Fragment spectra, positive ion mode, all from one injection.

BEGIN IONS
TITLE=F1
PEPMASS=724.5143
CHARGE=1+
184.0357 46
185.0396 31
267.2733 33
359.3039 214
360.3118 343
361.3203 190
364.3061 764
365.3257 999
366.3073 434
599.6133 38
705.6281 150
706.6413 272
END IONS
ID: Tentative composition C41H73NO7P+. What was isolated is the M+2 isotope of that ion. Eluted at 53.2 min.

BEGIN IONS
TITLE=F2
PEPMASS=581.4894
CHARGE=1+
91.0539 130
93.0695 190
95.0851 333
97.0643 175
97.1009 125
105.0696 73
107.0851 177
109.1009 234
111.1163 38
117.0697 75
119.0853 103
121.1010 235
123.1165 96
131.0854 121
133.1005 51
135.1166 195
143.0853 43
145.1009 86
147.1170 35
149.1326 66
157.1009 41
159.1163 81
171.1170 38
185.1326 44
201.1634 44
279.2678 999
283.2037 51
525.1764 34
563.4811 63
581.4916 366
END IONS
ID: Tentative composition C39H65O3+. Eluted at 53.3 min.
Peaks:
  581.4916 C39H65O3+ precursor
  563.4811 C39H63O2+
  279.2678 C19H35O+
  201.1634 C15H21+
  185.1326 C14H17+
  159.1163 C12H15+
  157.1009 C12H13+
  149.1326 C11H17+
  145.1009 C11H13+
  143.0853 C11H11+
  135.1166 C10H15+
  133.1005 C10H13+
  131.0854 C10H11+
  123.1165 C9H15+
  121.1010 C9H13+
  119.0853 C9H11+
  117.0697 C9H9+
  109.1009 C8H13+
  107.0851 C8H11+
  105.0696 C8H9+
  97.1009 C7H13+
  97.0643 C6H9O+
  95.0851 C7H11+
  93.0695 C7H9+
  91.0539 C7H7+

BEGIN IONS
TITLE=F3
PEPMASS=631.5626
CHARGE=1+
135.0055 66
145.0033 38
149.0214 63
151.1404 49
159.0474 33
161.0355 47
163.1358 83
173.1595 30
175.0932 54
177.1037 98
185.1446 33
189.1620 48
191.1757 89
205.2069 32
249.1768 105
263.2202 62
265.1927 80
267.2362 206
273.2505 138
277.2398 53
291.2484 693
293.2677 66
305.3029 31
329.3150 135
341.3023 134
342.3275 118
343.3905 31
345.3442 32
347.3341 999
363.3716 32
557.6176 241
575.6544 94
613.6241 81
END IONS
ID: Tentative composition C41H75O4+. Eluted at 53.4 min.

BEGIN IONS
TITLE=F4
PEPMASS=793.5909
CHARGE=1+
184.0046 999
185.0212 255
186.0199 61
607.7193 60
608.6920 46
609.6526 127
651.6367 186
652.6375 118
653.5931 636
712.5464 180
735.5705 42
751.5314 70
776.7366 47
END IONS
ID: Tentative composition C46H83NO7P+. What was isolated is the M+1 isotope of that ion. Eluted at 53.4 min.

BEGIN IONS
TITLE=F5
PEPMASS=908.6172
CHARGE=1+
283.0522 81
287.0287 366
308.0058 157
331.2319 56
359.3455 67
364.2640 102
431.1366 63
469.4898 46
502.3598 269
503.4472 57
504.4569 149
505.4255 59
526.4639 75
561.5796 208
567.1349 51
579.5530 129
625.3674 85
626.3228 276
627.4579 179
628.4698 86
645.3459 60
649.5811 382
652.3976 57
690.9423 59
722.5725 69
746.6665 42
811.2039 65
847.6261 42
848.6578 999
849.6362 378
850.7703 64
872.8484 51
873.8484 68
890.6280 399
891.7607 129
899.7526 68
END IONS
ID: Tentative composition C47H91NO13P+. A better scan would help confirm this. Eluted at 53.5 min.

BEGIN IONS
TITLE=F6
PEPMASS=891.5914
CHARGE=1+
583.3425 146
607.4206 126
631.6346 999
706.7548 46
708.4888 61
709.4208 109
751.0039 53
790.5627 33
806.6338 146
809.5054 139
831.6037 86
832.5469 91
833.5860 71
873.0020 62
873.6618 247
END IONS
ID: Tentative composition C47H88O13P+. Another ion of the same compound would help confirm this. Eluted at 53.6 min.

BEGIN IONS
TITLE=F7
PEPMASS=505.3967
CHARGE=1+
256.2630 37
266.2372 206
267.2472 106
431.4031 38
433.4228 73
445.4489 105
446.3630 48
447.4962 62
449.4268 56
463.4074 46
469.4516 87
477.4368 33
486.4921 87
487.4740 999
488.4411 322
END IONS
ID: Tentative composition C30H53N2O4+. A better scan would help confirm this. Eluted at 53.7 min.

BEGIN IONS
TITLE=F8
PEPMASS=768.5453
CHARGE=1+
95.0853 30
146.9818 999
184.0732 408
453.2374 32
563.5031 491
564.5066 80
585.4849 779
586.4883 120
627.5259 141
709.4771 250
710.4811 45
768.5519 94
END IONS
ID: Tentative composition C41H80NNaO8P+. Class: Glycerophospholipids. Estimated probability 0.74. Eluted at 53.8 min.
Peaks:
  768.5519 C41H80NNaO8P+ precursor
  709.4771 C38H71NaO8P+
  563.5031 C36H67O4+
  146.9818 C2H5NaO4P+

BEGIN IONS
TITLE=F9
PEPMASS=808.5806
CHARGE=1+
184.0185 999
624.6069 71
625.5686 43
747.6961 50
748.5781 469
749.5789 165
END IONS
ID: Tentative composition C46H83NO8P+. Some main peaks are unassigned, so the spectrum may be mixed. Eluted at 53.9 min.

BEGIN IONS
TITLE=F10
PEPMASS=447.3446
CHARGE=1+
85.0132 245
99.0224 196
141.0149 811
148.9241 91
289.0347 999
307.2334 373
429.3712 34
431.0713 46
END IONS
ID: Tentative composition C28H47O4+. Some main peaks are unassigned, so the spectrum may be mixed. Eluted at 53.9 min.

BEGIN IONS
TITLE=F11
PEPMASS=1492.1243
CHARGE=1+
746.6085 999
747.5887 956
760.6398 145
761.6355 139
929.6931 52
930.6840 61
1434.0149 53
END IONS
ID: Tentative composition C82H161N2O16P2+. Another ion of the same compound would help confirm this. Some main peaks are unassigned, so the spectrum may be mixed. Eluted at 53.9 min.

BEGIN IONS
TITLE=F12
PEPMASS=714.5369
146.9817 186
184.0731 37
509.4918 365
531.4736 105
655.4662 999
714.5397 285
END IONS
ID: Probably PC O-30:0, C38H78NO7P, as [M+Na]+. Estimated probability 0.89. Eluted at 53.9 min.
Peaks:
  714.5397 C38H78NNaO7P+ precursor
  655.4662 C35H69NaO7P+
  531.4736 C33H64NaO3+
  509.4918 C33H65O3+
  146.9817 C2H5NaO4P+

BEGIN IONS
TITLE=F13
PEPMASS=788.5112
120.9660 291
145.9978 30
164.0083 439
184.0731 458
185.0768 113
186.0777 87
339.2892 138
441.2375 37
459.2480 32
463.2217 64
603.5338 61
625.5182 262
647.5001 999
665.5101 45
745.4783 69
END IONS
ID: C43H76NNaO8P+; most likely C43H76NO8P as [M+Na]+. No structure assigned. Class: Glycerophospholipids. Estimated probability 0.84. Eluted at 54.0 min.
Peaks:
  745.4783 C41H71NaO8P+
  647.5001 C41H68NaO4+
  463.2217 C23H37NaO6P+
  339.2892 C21H39O3+
  164.0083 C2H8NNaO4P+

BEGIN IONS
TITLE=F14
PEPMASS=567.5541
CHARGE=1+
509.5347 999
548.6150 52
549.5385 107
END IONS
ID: Likely inorganic or metal-containing ion. Estimated probability 0.80. Eluted at 54.2 min.

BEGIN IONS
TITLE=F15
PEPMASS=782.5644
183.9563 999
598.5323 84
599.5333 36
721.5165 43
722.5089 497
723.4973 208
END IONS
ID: A weak lead: PC 36:4, C44H80NO8P, [M+H]+. A better scan would help confirm this. Estimated probability 0.61. Eluted at 54.2 min.
Peaks:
  723.4973 C41H72O8P+
  722.5089 C41H73NO7P+
  721.5165 C42H74O7P+

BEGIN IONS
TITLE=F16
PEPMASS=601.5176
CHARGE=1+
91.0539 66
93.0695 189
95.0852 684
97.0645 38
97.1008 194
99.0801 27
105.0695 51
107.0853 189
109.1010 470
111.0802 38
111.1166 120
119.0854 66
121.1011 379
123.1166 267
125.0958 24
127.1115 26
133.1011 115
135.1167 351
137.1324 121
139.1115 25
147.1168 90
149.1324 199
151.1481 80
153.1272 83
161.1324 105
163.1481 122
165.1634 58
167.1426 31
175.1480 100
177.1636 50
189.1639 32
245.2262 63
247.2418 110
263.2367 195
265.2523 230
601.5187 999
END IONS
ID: C39H69O4+; most likely C39H70O5 as [M+H-H2O]+. No structure assigned. Estimated probability 0.84. Eluted at 54.3 min.
Peaks:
  601.5187 C39H69O4+ precursor
  265.2523 C18H33O+
  263.2367 C18H31O+
  247.2418 C18H31+
  245.2262 C18H29+
  189.1639 C14H21+
  177.1636 C13H21+
  175.1480 C13H19+
  167.1426 C11H19O+
  165.1634 C12H21+
  163.1481 C12H19+
  161.1324 C12H17+
  153.1272 C10H17O+
  151.1481 C11H19+
  149.1324 C11H17+
  147.1168 C11H15+
  137.1324 C10H17+
  135.1167 C10H15+
  133.1011 C10H13+
  123.1166 C9H15+
  121.1011 C9H13+
  119.0854 C9H11+
  111.1166 C8H15+
  111.0802 C7H11O+
  109.1010 C8H13+
  107.0853 C8H11+
  105.0695 C8H9+
  97.1008 C7H13+
  97.0645 C6H9O+
  95.0852 C7H11+
  93.0695 C7H9+
  91.0539 C7H7+

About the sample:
Organism: Homo sapiens
Mass spectrometer: LTQ Orbitrap Velos
Method: lipidomics, positive mode
Material: Calu-3 2B4 cells
Treatment: MERS-CoV delta35 mutant infection
Time: 3 hours
Dataset: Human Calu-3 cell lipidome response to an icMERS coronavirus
